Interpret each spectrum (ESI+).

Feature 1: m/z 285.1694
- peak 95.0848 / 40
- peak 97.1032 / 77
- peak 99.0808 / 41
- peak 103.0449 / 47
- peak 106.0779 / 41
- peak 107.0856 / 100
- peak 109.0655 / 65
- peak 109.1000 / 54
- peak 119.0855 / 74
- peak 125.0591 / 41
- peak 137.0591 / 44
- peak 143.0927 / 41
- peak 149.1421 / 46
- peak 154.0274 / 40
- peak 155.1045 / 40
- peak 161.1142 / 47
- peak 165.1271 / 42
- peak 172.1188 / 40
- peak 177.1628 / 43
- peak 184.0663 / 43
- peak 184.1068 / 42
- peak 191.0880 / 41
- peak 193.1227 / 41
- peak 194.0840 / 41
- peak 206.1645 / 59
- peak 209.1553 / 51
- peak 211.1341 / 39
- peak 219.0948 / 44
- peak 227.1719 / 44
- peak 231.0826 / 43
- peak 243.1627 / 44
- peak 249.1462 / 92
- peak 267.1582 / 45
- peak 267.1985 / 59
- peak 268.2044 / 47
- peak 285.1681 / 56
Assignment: [M+H]+ of C15H24O5; best candidate, uncertain: Dihydroartemisinin, CC1CCC2C(C)C(O)OC3OC4(C)CCC1C32OO4. Observed at 4.5 min.

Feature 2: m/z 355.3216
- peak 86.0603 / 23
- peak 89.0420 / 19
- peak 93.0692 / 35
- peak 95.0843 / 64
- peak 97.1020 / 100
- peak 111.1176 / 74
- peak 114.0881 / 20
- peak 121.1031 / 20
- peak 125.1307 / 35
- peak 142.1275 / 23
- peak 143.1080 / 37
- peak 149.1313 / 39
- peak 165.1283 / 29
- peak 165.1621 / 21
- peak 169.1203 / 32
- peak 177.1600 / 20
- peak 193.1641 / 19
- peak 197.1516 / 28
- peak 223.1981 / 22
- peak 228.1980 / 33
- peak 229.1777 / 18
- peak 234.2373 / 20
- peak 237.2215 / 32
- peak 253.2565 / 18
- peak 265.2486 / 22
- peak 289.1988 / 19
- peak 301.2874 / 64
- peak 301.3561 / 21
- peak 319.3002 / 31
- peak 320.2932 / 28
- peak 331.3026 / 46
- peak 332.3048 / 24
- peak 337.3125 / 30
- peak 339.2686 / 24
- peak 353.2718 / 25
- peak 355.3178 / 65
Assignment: Composition C22H43O3+; not identified further. Observed at 7.7 min.

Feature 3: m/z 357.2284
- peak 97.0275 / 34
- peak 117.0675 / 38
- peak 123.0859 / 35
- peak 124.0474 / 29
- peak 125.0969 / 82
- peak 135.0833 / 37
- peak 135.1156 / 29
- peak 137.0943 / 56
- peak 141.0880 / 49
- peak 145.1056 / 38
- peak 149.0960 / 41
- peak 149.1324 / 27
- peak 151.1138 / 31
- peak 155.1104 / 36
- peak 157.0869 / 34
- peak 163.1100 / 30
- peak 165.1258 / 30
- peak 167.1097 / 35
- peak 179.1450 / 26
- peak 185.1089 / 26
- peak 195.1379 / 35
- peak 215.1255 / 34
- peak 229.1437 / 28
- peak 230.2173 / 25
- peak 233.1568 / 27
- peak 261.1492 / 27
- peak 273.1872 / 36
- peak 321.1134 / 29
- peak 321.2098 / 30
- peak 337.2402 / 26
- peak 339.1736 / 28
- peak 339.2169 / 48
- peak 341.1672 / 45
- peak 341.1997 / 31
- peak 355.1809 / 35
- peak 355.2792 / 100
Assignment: Mass differences fit H2O to 339.2169. Fragments with one fitting formula: 157.0869 C8H13O3+, 149.1324 C11H17+, 125.0969 C8H13O+. Observed at 4.5 min.

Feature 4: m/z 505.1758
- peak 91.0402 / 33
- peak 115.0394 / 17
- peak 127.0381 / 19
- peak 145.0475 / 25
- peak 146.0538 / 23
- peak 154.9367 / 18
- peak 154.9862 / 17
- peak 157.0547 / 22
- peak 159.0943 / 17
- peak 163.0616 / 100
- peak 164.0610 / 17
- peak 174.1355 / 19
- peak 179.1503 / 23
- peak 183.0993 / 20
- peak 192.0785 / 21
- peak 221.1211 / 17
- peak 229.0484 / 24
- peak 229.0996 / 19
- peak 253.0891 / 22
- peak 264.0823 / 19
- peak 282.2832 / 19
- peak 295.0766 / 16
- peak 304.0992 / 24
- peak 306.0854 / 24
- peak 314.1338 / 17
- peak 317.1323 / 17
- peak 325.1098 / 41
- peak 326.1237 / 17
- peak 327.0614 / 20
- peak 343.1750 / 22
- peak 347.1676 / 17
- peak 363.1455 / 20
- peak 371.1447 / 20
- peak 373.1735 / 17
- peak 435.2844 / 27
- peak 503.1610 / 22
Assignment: Mass differences fit C6H12O6 to 325.1098. Fragments with one fitting formula: 115.0394 C5H7O3+. Observed at 1.1 min.

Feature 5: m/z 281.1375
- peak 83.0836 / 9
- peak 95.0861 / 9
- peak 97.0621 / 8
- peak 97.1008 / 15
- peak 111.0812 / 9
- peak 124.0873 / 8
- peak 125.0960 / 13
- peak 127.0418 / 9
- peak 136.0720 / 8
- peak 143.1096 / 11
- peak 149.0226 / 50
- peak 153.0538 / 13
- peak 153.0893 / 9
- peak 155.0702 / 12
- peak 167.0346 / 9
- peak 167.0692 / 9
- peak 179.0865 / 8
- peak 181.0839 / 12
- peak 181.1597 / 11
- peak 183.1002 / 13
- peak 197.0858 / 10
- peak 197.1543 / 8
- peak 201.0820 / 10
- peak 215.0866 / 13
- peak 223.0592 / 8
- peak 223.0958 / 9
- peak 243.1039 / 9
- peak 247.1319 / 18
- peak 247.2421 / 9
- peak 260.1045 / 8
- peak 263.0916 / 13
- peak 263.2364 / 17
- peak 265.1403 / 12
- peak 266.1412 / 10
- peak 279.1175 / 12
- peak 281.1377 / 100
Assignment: Fragments with one fitting formula: 111.0812 C7H11O+, 97.1008 C7H13+, 95.0861 C7H11+. Observed at 1.5 min.

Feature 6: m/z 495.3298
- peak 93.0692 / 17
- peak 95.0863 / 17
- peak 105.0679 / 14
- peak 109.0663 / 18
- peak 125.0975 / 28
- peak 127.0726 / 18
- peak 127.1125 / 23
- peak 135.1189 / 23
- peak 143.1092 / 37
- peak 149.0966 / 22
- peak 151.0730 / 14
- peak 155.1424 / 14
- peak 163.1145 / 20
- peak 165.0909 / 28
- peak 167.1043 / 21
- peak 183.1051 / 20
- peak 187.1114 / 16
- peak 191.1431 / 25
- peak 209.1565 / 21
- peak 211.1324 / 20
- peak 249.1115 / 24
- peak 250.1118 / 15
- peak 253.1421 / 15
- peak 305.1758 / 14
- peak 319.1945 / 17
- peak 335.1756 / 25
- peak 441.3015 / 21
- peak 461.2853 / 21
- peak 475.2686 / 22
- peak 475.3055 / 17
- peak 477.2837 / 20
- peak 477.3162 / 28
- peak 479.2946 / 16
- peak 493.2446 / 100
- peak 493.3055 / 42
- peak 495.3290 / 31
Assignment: Fragments with one fitting formula: 149.0966 C10H13O+, 127.1125 C8H15O+, 95.0863 C7H11+, 93.0692 C7H9+. Observed at 5.0 min.

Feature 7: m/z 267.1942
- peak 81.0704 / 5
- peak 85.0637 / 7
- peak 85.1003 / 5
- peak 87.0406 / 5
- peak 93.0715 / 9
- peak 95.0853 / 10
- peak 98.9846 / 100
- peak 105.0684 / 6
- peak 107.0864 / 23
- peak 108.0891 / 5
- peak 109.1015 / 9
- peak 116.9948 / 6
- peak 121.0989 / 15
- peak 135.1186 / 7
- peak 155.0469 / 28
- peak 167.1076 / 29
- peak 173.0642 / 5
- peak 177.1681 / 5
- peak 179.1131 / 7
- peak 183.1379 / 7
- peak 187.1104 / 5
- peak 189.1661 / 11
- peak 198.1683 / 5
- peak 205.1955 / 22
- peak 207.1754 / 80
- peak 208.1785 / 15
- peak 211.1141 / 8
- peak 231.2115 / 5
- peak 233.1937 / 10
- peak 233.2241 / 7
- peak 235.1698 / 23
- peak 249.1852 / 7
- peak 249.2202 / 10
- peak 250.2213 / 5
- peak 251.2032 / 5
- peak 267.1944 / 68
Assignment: Fragments with one fitting formula: 109.1015 C8H13+, 95.0853 C7H11+, 85.1003 C6H13+. Observed at 6.3 min.

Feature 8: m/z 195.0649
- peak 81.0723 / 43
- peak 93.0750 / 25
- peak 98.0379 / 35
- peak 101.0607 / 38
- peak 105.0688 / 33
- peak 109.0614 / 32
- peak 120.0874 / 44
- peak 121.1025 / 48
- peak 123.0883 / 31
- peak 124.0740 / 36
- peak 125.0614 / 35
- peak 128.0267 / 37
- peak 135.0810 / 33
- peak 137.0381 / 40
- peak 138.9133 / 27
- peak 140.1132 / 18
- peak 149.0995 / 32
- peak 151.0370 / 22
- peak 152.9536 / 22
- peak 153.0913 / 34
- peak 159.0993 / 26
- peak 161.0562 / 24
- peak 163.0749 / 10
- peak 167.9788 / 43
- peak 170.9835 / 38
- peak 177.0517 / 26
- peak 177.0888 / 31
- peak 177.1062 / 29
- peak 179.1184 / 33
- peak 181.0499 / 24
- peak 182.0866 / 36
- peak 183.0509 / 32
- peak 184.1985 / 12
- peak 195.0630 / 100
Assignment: Possibly a dimer of the ion at 98.0379. Fragments with one fitting formula: 135.0810 C9H11O+, 101.0607 C5H9O2+. Observed at 2.4 min.

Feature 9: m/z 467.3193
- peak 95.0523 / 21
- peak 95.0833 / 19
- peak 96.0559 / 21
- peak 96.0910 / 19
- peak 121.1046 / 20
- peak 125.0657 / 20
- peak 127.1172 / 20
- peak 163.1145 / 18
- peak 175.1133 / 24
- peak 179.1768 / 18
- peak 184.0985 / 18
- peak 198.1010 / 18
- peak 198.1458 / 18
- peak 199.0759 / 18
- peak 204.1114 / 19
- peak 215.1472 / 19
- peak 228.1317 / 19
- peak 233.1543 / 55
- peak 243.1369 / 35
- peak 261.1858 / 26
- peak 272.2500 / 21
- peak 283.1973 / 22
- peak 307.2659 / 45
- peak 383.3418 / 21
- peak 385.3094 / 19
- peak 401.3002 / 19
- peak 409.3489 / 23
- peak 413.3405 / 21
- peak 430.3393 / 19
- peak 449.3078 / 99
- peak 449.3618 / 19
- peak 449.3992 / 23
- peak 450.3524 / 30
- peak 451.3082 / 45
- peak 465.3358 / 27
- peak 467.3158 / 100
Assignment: Best ion formula, uncertain: C27H47O4S+. Observed at 7.3 min.

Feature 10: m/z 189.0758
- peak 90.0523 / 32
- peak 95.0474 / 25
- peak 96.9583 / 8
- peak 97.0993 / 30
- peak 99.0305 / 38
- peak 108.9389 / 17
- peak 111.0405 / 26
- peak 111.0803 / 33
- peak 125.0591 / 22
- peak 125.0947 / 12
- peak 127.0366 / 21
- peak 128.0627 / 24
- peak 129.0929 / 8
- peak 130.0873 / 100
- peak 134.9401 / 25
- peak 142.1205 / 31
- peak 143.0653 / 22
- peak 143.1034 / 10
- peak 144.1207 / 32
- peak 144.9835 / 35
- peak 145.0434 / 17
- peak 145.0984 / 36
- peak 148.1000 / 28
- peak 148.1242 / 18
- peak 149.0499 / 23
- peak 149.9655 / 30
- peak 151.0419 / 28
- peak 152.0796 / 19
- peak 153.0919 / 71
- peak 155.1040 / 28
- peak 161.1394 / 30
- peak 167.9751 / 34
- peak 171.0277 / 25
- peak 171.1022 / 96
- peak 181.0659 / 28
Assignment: Best ion formula, uncertain: C8H13O5+. This spectrum alone may not be enough to confirm it. Some main peaks are unassigned, so the spectrum may be mixed. Observed at 1.3 min.

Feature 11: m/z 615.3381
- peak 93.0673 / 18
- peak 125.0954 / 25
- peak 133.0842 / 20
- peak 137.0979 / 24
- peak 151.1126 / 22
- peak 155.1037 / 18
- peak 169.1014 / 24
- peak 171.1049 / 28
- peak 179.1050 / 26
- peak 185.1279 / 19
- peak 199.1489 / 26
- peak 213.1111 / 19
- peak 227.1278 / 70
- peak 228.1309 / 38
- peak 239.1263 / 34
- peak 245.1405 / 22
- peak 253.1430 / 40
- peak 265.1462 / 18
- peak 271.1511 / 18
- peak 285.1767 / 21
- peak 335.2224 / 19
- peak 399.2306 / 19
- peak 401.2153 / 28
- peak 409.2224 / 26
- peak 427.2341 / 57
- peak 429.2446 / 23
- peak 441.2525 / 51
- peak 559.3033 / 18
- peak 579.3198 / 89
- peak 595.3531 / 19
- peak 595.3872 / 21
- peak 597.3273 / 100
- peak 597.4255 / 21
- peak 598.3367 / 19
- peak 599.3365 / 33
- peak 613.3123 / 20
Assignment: Mass differences fit H2O to 597.3273. Fragments with one fitting formula: 169.1014 C13H13+, 151.1126 C10H15O+. Observed at 5.7 min.

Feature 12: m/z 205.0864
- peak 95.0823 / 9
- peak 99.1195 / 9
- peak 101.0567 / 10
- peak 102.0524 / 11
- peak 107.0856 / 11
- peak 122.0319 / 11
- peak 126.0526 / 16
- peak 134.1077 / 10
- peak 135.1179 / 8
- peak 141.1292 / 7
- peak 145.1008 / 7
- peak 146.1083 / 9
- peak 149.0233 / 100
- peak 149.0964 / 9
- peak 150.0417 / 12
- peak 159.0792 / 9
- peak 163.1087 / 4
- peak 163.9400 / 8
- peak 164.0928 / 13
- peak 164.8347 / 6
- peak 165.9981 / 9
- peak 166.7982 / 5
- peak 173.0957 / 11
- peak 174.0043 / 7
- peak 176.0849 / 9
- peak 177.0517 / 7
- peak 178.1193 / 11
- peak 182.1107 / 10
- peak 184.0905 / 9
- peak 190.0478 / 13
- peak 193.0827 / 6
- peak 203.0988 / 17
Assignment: Best ion formula, uncertain: C12H13O3+. Observed at 5.2 min.

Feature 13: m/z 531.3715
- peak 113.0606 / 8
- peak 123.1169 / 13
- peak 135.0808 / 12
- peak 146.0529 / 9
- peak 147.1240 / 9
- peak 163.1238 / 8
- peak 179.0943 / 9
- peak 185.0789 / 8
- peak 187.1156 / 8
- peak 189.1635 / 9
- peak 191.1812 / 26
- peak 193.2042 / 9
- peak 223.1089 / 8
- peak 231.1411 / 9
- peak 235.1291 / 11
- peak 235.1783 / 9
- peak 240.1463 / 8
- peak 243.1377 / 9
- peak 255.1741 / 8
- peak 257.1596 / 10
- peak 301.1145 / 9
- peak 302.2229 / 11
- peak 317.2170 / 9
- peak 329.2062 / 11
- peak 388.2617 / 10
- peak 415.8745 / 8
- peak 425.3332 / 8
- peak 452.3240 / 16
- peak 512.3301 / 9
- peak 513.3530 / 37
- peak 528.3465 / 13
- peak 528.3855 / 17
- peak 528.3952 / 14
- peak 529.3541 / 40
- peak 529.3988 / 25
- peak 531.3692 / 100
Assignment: Fragments with one fitting formula: 147.1240 C5H15N4O+, 135.0808 C9H11O+, 123.1169 C9H15+, 113.0606 C6H9O2+. Observed at 7.3 min.

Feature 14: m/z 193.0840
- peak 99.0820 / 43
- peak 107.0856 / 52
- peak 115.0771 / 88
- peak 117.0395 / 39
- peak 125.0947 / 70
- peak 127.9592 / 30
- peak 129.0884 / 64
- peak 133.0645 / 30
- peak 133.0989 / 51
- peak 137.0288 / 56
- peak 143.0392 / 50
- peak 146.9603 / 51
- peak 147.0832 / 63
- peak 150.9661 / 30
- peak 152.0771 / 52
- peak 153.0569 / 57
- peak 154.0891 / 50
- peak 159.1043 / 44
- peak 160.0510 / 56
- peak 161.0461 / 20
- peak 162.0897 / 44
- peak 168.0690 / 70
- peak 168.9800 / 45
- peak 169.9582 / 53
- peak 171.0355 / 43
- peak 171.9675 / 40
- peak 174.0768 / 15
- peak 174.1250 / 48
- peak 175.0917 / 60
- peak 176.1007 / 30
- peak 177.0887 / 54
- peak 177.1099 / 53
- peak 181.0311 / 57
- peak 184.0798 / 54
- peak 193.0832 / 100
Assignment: Best ion formula, uncertain: C9H14NaO3+. Some main peaks are unassigned, so the spectrum may be mixed. Observed at 1.3 min.

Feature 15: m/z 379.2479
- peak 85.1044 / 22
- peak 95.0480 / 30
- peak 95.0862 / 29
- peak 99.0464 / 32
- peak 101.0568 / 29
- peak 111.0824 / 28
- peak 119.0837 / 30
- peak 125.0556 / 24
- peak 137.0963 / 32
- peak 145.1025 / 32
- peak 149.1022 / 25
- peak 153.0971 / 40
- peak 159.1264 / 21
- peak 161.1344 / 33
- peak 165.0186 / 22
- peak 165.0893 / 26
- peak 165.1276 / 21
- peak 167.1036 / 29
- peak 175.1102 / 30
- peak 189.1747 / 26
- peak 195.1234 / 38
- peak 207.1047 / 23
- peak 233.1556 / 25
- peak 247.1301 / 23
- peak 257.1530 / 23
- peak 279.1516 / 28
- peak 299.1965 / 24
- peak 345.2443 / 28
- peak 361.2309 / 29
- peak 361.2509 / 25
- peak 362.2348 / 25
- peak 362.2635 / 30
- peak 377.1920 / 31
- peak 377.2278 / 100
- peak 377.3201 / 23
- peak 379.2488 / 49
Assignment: Best ion formula, uncertain: C22H35O5+. Some main peaks are unassigned, so the spectrum may be mixed. Observed at 4.7 min.

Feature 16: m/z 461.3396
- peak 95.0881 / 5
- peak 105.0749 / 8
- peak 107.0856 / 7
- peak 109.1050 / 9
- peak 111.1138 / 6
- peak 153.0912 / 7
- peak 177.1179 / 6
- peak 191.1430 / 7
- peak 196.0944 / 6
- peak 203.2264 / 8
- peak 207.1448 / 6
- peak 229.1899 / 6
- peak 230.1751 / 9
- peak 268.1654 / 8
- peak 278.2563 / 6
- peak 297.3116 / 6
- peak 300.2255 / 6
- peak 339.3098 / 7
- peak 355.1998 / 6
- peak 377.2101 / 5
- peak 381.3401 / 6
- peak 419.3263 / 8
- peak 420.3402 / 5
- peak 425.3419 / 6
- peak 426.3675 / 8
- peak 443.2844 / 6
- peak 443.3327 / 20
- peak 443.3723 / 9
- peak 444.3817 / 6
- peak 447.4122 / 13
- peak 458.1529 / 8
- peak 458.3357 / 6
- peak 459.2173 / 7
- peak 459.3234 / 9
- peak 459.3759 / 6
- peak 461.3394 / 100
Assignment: Mass differences fit C2H2O to 419.3263. Fragments with one fitting formula: 107.0856 C8H11+. Observed at 9.1 min.

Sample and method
Listed for the study as a whole: Homo sapiens, environmental samples
MS platform: maXis
Preparation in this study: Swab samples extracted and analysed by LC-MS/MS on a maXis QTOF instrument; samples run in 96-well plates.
Sample: material: house wall surface
Data set: Amazon skin and environmental samples
